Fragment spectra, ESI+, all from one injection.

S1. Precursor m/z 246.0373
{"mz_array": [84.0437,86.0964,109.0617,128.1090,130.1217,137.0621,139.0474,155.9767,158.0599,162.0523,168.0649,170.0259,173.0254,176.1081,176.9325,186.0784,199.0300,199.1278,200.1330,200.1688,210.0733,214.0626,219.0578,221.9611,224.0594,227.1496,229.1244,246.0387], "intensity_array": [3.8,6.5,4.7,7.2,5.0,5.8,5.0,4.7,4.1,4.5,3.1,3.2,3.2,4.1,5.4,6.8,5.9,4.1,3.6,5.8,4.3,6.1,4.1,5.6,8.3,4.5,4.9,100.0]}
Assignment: Ion formula C10H9NNaO5+; adduct and structure open. This ion alone may not settle the call. RT 31 s.

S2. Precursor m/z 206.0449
{"mz_array": [87.9552,90.0561,112.0476,128.9551,132.0780,134.0618,136.9784,159.1176,162.0547,163.0585,163.1014,171.0685,177.0143,178.9893,181.9518,182.1039,182.9809,183.0816,189.0684,190.0519,190.0858], "intensity_array": [7.8,6.4,5.6,5.4,4.4,13.0,11.0,4.2,100.0,16.6,6.1,6.8,7.3,7.8,5.1,6.4,5.4,6.6,5.1,5.1,9.8], "annotation": ["","","","","","","","","C9H8NO2+","","","","","","","","","","","",""]}
Assignment: Tentative composition C10H8NO4+. RT 34 s.

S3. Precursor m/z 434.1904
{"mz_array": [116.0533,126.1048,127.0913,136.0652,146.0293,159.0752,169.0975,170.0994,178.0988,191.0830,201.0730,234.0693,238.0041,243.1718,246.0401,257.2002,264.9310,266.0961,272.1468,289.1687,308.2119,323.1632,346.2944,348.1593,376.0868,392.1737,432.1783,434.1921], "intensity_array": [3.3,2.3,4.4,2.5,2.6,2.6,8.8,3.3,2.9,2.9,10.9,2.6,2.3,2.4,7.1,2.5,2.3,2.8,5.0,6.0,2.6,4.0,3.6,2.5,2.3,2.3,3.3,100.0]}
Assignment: [M+H]+ of C25H27N3O2S; best candidate, uncertain: Brexpiprazole, O=c1ccc2ccc(OCCCCN3CCN(c4cccc5sccc45)CC3)cc2[nH]1. RT 34 s.

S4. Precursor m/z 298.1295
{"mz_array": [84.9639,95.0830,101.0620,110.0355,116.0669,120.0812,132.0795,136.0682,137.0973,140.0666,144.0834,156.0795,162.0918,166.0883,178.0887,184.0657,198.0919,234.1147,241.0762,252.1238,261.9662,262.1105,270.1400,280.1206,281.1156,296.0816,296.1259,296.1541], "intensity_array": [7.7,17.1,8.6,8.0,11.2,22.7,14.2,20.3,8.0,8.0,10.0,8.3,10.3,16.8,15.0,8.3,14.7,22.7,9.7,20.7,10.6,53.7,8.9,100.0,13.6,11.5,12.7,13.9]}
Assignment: Ion formula C14H20NO6+; adduct and structure open. This scan alone may not settle the call. RT 41 s.

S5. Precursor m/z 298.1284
{"mz_array": [100.0408,103.0557,115.0537,120.0822,124.0784,130.0660,132.0631,134.0980,135.0536,136.0640,152.0616,156.0787,168.0659,168.0862,170.0895,174.0671,190.1106,202.9852,216.1016,222.0599,234.1101,235.1148,262.0645,262.1085,280.1175,281.1219,296.3278,298.1324], "intensity_array": [4.6,4.6,4.8,9.4,4.6,11.9,5.6,6.4,4.6,4.8,6.6,6.3,4.6,7.3,4.8,5.8,4.8,5.8,6.1,4.5,25.6,7.3,4.6,20.8,100.0,13.4,4.3,22.8], "annotation": ["","","C9H7+","","","C9H8N+","","","","","","","C8H10NO3+","C5H14NO5+","","","","","C13H14NO2+","","","","","C14H16NO4+","C14H18NO5+","","",""]}
Assignment: Tentative composition C14H20NO6+. RT 42 s.

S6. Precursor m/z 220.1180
{"mz_array": [75.0445,86.0975,90.0549,103.0414,103.0733,116.0365,120.0298,121.0648,124.0823,125.0631,131.0036,134.0582,142.0854,146.0944,155.0280,156.1039,162.1391,165.0959,174.1058,176.0287,184.0963,187.0611,189.0771,194.9470,201.0992,202.0804,202.1084,220.1168], "intensity_array": [9.0,10.8,49.5,7.1,9.3,16.1,8.4,8.1,9.0,7.4,8.1,8.4,7.1,10.2,10.2,7.7,9.6,8.1,12.7,12.4,48.6,12.1,8.4,8.4,9.9,8.1,45.5,100.0], "annotation": ["C3H7O2+","C5H12N+","C3H8NO2+","C7H5N+•","","","C3H6NO4+","C8H9O+","","","","","C7H12NO2+","","","","","","","","C9H14NO3+","","","","","","C9H16NO4+","precursor"]}
Assignment: [M+H]+ of C9H17NO5; best candidate, uncertain: pantothenic acid, CC(C)(CO)C(O)C(=O)NCCC(=O)O. RT 42 s.
Structure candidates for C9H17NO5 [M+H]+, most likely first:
  pantothenic acid, CC(C)(CO)C(O)C(=O)NCCC(=O)O 0.58
  3-[(2,4-dihydroxy-4-methylpentanoyl)amino]propanoic acid, CC(C)(O)CC(O)C(=O)NCCC(=O)O 0.04
  not listed 0.38

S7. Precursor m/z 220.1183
{"mz_array": [86.0949,87.0781,90.0544,91.0585,98.0216,103.0740,116.0335,123.0447,124.0746,126.0442,127.0422,132.1032,142.0862,146.0602,176.9748,184.0717,184.0992,202.0690,202.1088,203.1128,209.0806,218.1048,220.1183], "intensity_array": [2.5,2.7,33.6,2.1,5.0,6.5,9.7,2.1,3.3,1.8,1.5,3.7,7.4,1.6,1.6,1.4,6.9,1.7,26.7,2.5,1.6,2.5,100.0], "annotation": ["","","C3H8NO2+","","","","C4H6NO3+ (*C(=O)NCCC(=O)O)","C7H7O2+","","","","","C7H12NO2+","","","","","","","","","","precursor"]}
Assignment: [M+H]+ of C9H17NO5, probably pantothenic acid, CC(C)(CO)C(O)C(=O)NCCC(=O)O. This scan alone may not settle the call. RT 45 s.
Structure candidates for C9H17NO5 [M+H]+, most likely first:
  pantothenic acid, CC(C)(CO)C(O)C(=O)NCCC(=O)O 0.86
  not listed 0.14

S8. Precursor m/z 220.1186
{"mz_array": [85.0650,90.0550,98.0258,103.0761,113.0651,116.0347,124.0747,126.0550,132.1072,142.0852,145.9272,166.0806,172.0111,174.1133,175.0743,175.0970,176.0370,181.0478,184.0971,185.1033,188.0866,190.0871,193.0674,202.0313,202.1090,214.9299,218.1093,220.1186], "intensity_array": [3.1,28.5,2.6,1.8,1.9,3.3,6.3,1.7,2.0,4.6,1.9,1.8,1.9,2.2,1.7,1.5,1.9,1.9,15.4,2.9,1.9,1.7,1.9,2.1,21.9,1.6,3.6,100.0], "annotation": ["C5H9O+","C3H8NO2+","","C5H11O2+ (*C(O)C(C)(C)CO)","","C4H6NO3+ (*C(=O)NCCC(=O)O)","","C6H8NO2+","","","","","","C8H16NO3+","","C8H15O4+","","","C9H14NO3+","","","","","","","","","precursor"]}
Assignment: [M+H]+ of C9H17NO5, probably pantothenic acid, CC(C)(CO)C(O)C(=O)NCCC(=O)O. This scan alone may not settle the call. RT 46 s.
Structure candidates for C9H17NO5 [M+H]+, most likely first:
  pantothenic acid, CC(C)(CO)C(O)C(=O)NCCC(=O)O 0.86
  not listed 0.14

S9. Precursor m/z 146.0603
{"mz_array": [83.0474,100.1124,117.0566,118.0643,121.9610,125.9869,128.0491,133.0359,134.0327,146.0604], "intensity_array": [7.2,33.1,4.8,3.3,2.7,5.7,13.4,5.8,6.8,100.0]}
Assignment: Tentative composition C9H8NO+. RT 49 s.

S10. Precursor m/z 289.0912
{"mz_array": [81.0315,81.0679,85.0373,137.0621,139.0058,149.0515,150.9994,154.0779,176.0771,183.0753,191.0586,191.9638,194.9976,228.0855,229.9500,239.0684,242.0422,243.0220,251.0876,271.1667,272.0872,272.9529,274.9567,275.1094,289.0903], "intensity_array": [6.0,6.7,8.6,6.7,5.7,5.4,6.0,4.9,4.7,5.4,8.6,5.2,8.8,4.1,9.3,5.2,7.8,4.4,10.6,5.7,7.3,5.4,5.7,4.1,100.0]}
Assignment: Tentative composition C11H14N4NaO4+. RT 89 s.

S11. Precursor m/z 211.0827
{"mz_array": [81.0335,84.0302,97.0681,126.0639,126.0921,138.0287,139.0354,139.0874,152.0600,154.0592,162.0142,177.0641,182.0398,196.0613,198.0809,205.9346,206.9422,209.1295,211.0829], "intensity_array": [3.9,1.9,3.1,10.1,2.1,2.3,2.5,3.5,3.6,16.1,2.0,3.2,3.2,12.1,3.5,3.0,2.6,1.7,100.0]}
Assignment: Ion formula C8H11N4O3+; adduct and structure open. RT 104 s.

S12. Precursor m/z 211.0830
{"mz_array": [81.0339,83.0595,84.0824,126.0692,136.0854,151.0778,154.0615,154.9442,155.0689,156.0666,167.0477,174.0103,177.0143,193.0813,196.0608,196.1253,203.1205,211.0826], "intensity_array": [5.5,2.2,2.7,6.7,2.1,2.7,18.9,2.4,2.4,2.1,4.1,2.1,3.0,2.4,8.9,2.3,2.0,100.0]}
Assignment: [M+H]+ of C8H10N4O3; a weak lead is 1,3,7-trimethyluric acid, Cn1c(=O)c2c(nc(O)n2C)n(C)c1=O or something close to it. RT 106 s.

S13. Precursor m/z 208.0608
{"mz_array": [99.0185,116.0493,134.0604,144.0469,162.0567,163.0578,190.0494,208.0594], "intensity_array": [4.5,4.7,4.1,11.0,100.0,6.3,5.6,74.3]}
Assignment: Ion formula C10H10NO4+; adduct and structure open. This scan alone may not settle the call. RT 109 s.

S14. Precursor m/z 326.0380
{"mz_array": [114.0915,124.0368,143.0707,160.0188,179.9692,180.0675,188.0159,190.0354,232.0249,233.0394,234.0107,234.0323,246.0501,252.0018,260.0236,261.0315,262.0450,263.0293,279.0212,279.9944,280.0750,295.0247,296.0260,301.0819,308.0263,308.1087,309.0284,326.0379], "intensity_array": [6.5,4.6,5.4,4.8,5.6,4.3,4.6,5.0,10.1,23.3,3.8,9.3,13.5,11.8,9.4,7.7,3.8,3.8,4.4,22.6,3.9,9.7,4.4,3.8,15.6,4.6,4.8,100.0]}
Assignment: Tentative composition C11H12N5O3S2+. RT 115 s.

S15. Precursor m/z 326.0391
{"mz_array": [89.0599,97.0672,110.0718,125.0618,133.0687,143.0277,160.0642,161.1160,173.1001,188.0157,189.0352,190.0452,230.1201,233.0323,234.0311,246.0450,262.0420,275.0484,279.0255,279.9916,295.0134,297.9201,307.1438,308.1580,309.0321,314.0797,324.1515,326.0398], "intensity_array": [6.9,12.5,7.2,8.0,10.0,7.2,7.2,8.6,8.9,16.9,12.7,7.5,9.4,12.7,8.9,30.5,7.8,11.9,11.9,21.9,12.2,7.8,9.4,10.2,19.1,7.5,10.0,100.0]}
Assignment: Tentative composition C11H12N5O3S2+. This scan alone may not settle the call. RT 116 s.

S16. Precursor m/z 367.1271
{"mz_array": [145.0182,163.0276,164.0372,189.0464,207.0535,233.0684,251.0836,252.0735,277.0955,278.1049,295.1050,321.1220,322.1205,365.1934], "intensity_array": [10.3,9.1,4.2,8.5,13.0,4.7,10.3,5.3,22.9,6.3,5.3,100.0,14.5,6.4], "annotation": ["","","","","","","C12H12FN2O3+","","C15H12F3N2+","","","C17H16F3N2O+","",""]}
Assignment: C18H18F3N2O3+; most likely C18H17F3N2O3 as [M+H]+. No structure assigned. This scan alone may not settle the call. RT 121 s.
Structure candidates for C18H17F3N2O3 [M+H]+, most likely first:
  Ridogrel, O=C(O)CCCCON=C(c1cccnc1)c1cccc(C(F)(F)F)c1 0.25
  not listed 0.75

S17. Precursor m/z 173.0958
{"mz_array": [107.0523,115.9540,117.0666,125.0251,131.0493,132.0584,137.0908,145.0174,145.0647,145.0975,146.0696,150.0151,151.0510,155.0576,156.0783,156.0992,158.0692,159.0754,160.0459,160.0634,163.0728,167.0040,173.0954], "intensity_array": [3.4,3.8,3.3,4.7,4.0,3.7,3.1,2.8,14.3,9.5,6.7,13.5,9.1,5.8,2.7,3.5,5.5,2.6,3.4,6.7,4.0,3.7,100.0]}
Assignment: Tentative composition C12H13O+. The call may need more than this one scan. RT 122 s.

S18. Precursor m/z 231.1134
{"mz_array": [115.0519,124.0391,130.0665,143.0721,144.0786,154.0673,157.0874,158.0962,159.1002,168.0811,188.0709,196.0782,214.0889,215.0926,231.1141], "intensity_array": [4.2,6.3,9.0,8.0,8.1,5.6,9.5,100.0,10.2,19.4,25.9,5.9,27.4,7.6,70.5], "annotation": ["","C6H6NO2+","","","","","","C11H12N+","","C12H10N+","C11H10NO2+","","","","precursor"]}
Assignment: [M+H]+ of C13H14N2O2, probably Tetrahydroharman-3-carboxylic acid, CC1NC(C(=O)O)Cc2c1[nH]c1ccccc21. This scan alone may not settle the call. RT 124 s.
Structure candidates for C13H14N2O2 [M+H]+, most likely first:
  Tetrahydroharman-3-carboxylic acid, CC1NC(C(=O)O)Cc2c1[nH]c1ccccc21 0.77
  not listed 0.23

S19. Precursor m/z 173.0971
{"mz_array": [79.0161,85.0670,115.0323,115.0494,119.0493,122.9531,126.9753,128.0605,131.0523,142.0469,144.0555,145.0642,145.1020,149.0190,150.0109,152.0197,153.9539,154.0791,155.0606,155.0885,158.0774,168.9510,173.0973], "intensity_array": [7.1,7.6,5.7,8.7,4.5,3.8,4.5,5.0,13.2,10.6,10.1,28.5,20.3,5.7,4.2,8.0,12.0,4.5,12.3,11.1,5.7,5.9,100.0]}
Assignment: Neutral losses: CO to 145.1020. RT 124 s.

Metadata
Source: Homo sapiens
MS platform: maXis impact HD
This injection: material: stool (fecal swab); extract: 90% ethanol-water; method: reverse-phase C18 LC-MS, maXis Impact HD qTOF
Study: American Gut Phase 1 - Metabolomics
Keywords: human, stool, fecal, metabolome
Accession: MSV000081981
